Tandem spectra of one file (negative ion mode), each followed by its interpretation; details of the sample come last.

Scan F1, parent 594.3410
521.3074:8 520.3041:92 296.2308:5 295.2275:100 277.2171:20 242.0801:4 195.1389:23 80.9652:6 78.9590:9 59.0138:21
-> Ion formula C28H53NO10P-; adduct and structure open. Collision energy 27.5.

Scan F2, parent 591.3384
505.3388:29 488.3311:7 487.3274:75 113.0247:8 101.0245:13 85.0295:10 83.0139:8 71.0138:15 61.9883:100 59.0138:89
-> Ion formula C29H51O12-; adduct and structure open. Collision energy 27.5.

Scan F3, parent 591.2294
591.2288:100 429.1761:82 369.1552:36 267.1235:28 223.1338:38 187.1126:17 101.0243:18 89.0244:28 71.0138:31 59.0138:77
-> Likely formula C26H40O15 ([M-H]-, ion C26H39O15-). Estimated probability 0.98. Collision energy 27.5.
Peaks:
  591.2288 precursor
  223.1338 C13H19O3-
  187.1126 C13H15O-
  101.0243 C4H5O3-
  89.0244 C3H5O3-
  71.0138 C3H3O2-
  59.0138 C2H3O2-

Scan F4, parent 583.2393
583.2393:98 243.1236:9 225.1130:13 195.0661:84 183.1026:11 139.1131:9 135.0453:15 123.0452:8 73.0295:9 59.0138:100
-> Best ion formula, uncertain: C28H39O13-. Estimated probability 0.83. Collision energy 27.5.
Peaks:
  583.2393 precursor
  195.0661 C10H11O4-
  183.1026 C10H15O3-
  139.1131 C9H15O-
  135.0453 C8H7O2-
  123.0452 C7H7O2-
  73.0295 C3H5O2-
  59.0138 C2H3O2-

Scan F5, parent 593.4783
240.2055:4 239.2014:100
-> Best ion formula, uncertain: C36H65O6-. Collision energy 27.5.

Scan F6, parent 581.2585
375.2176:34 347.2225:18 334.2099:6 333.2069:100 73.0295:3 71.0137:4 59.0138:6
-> Best ion formula, uncertain: C29H41O12-. Collision energy 27.5.

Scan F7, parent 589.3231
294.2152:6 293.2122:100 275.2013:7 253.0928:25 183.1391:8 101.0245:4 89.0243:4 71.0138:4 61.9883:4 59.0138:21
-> Ion formula C29H49O12-; adduct and structure open. Collision energy 27.5.

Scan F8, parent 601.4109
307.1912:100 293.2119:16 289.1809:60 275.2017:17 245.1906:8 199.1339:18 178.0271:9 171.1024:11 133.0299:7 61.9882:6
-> Best ion formula, uncertain: C36H57O7-. Collision energy 27.5.

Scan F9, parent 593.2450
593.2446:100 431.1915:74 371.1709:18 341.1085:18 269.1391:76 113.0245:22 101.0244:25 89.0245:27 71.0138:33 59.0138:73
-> Likely formula C26H42O15 ([M-H]-, ion C26H41O15-). Estimated probability 0.97. Collision energy 27.5.
Peaks:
  593.2446 precursor
  113.0245 C5H5O3-
  101.0244 C4H5O3-
  89.0245 C3H5O3-
  71.0138 C3H3O2-
  59.0138 C2H3O2-

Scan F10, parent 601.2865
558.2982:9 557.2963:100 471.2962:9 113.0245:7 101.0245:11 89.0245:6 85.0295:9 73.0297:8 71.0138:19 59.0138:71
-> Likely formula C29H46O13 ([M-H]-, ion C29H45O13-). Class: Prenol lipids. Estimated probability 0.96. Collision energy 27.5.
Peaks:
  113.0245 C5H5O3-
  101.0245 C4H5O3-
  89.0245 C3H5O3-
  85.0295 C4H5O2-
  73.0297 C3H5O2-
  71.0138 C3H3O2-
  59.0138 C2H3O2-

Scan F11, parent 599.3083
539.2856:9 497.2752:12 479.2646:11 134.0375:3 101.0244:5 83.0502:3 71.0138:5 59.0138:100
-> Best ion formula, uncertain: C30H47O12-. Estimated probability 0.55. Collision energy 27.5.
Peaks:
  101.0244 C4H5O3-
  71.0138 C3H3O2-
  59.0138 C2H3O2-

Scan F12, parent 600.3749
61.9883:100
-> Tentative formulas, best first: C31H54NO10- (77% of fragment height). Collision energy 27.5.

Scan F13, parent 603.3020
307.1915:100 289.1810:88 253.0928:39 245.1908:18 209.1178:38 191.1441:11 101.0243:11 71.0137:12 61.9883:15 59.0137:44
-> Ion formula C29H47O13-; adduct and structure open. Estimated probability 0.95. Collision energy 27.5.
Peaks:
  289.1810 C18H25O3-
  253.0928 C9H17O8-
  191.1441 C13H19O-
  101.0243 C4H5O3-
  71.0137 C3H3O2-
  59.0137 C2H3O2-

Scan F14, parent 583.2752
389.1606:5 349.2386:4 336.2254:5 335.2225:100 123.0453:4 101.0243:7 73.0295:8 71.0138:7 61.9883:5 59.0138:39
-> Likely formula C29H44O12 ([M-H]-, ion C29H43O12-). Collision energy 27.5.

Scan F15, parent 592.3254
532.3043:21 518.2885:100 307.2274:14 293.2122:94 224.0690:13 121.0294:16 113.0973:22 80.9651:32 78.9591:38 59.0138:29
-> Ion formula C28H51NO10P-; adduct and structure open. Collision energy 27.5.

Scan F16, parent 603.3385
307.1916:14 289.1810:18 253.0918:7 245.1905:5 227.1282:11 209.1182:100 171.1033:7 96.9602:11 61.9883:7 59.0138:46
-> Low-mass fragments fit 171.1033 C9H15O3-, 59.0138 C2H3O2-. Collision energy 27.5.

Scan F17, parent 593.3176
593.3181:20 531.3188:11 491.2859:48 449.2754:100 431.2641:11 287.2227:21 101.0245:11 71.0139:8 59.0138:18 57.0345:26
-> Likely formula C28H50O13 ([M-H]-, ion C28H49O13-). Collision energy 27.5.

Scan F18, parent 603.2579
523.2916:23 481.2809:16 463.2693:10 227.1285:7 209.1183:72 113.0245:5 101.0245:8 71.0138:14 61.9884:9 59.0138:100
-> Best ion formula, uncertain: C29H44ClO11-. Estimated probability 0.59. Collision energy 27.5.
Peaks:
  523.2916 C28H43O9- (CHClO2 lost)
  481.2809 C26H41O8- (C3H3ClO3 lost)
  209.1183 C12H17O3-
  113.0245 C5H5O3-
  101.0245 C4H5O3-
  71.0138 C3H3O2-
  59.0138 C2H3O2-

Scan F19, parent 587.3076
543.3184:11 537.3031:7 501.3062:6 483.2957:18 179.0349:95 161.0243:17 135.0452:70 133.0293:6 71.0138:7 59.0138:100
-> Likely formula C29H48O12 ([M-H]-, ion C29H47O12-). Estimated probability 0.82. Collision energy 27.5.
Peaks:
  543.3184 C28H47O10- (CO2 lost)
  179.0349 C9H7O4-
  161.0243 C9H5O3-
  135.0452 C8H7O2-
  133.0293 C8H5O2-
  71.0138 C3H3O2-
  59.0138 C2H3O2-

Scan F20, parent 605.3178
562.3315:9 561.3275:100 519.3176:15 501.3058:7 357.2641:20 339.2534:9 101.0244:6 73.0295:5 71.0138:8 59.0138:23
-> Likely formula C29H50O13 ([M-H]-, ion C29H49O13-). Collision energy 27.5.

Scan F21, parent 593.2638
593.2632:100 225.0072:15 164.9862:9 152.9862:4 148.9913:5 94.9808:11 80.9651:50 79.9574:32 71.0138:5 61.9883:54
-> Ion formula C27H45O12S-; adduct and structure open. Estimated probability 0.97. Collision energy 27.5.
Peaks:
  593.2632 precursor
  164.9862 C4H5O5S-
  152.9862 C3H5O5S-
  148.9913 C4H5O4S-
  94.9808 CH3O3S-
  80.9651 HO3S-
  71.0138 C3H3O2-

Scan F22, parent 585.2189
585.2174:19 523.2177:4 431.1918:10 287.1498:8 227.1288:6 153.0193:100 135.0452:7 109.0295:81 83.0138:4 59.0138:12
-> Best ion formula, uncertain: C27H37O14-. Estimated probability 0.51. Collision energy 27.5.
Peaks:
  585.2174 precursor
  227.1288 C12H19O4-
  153.0193 C7H5O4-
  135.0452 C8H7O2-
  109.0295 C6H5O2-
  59.0138 C2H3O2-

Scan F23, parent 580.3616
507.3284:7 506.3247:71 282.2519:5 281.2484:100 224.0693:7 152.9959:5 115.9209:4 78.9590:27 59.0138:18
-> Ion formula C28H55NO9P-; adduct and structure open. Collision energy 27.5.

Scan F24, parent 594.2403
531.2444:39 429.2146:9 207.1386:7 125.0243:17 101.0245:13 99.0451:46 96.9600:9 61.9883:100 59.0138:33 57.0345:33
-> Low-mass fragments fit 125.0243 C6H5O3-, 101.0245 C4H5O3-, 99.0451 C5H7O2-, 59.0138 C2H3O2-, 57.0345 C3H5O-. Collision energy 27.5.

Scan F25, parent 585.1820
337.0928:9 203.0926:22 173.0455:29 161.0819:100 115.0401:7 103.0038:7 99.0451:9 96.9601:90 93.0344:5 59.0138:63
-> Likely formula C26H34O15 ([M-H]-, ion C26H33O15-). Estimated probability 0.72. Collision energy 27.5.
Peaks:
  203.0926 C9H15O5-
  173.0455 C7H9O5-
  161.0819 C7H13O4-
  115.0401 C5H7O3-
  103.0038 C3H3O4-
  99.0451 C5H7O2-
  93.0344 C6H5O-
  59.0138 C2H3O2-

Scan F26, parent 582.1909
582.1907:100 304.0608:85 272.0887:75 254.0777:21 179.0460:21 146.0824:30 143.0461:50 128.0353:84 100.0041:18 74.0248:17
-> Likely formula C21H37N5O10S2 ([M-H]-, ion C21H36N5O10S2-). Estimated probability 0.75. Collision energy 27.5.
Peaks:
  582.1907 precursor
  179.0460 C8H7N2O3-
  146.0824 C6H12NO3-
  143.0461 C5H7N2O3-
  128.0353 C5H6NO3-
  100.0041 C3H2NO3-
  74.0248 C2H4NO2-

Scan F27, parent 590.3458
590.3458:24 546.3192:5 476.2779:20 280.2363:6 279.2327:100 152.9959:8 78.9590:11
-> Best ion formula, uncertain: C29H53NO9P-. Collision energy 27.5.

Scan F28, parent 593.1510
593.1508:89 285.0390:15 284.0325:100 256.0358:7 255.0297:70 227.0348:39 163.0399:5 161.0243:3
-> [M-H]- of C27H30O15; a weak lead is kaempferol-3-O-rutinoside, CC1OC(OCC2OC(Oc3c(-c4ccc(O)cc4)oc4cc(O)cc(O)c4c3=O)C(O)C(O)C2O)C(O)C(O)C1O or something close to it. Collision energy 27.5.

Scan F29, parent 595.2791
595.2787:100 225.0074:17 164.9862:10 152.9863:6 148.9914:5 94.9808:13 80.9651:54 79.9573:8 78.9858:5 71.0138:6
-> A weak lead: SQMG 18:2;O, C27H48O12S, [M-H]-. Estimated probability 0.51. Collision energy 27.5.
Peaks:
  595.2787 precursor
  225.0074 C6H9O7S-
  164.9862 C4H5O5S-
  152.9863 C3H5O5S-
  148.9914 C4H5O4S-
  94.9808 CH3O3S-
  80.9651 HO3S-
  78.9858 CH3O2S-
  71.0138 C3H3O2-

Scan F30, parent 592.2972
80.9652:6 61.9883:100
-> Tentative formulas, best first: C28H50NO8S2- (100% of fragment height). Collision energy 27.5.

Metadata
Species named by the depositors: Canna indica
Mass spectrometer: Q Exactive
Study: Reference metabolome of Canna indica, several tissues, redundant spectra removed
